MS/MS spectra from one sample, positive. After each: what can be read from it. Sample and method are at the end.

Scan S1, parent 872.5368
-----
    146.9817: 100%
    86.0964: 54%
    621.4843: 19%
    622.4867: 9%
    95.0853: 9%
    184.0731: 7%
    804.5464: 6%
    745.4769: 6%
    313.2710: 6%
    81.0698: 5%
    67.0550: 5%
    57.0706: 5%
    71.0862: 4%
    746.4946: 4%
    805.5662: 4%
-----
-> By mass alone: 95.0853 C7H11+, 86.0964 C5H12N+, 81.0698 C6H9+. No confident formula. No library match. Retention time: 440 s.

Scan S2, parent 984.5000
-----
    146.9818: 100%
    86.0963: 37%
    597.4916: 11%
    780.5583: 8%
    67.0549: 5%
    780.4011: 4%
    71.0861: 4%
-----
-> By mass alone: 86.0963 C5H12N+, 67.0549 C5H7+. No confident formula. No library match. Retention time: 443 s.

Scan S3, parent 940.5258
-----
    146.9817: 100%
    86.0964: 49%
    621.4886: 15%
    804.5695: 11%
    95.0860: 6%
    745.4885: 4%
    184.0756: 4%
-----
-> By mass alone: 95.0860 C7H11+, 86.0964 C5H12N+. No confident formula. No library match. Retention time: 445 s.

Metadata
Organism: Homo sapiens
Acquired on: Q Exactive
Preparation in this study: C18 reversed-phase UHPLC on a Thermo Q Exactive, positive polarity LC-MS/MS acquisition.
Material: blood plasma
Method: C18 RP-UHPLC, positive mode, Q Exactive
Data set: ONR HumanStudy
Tags: Sleep
MassIVE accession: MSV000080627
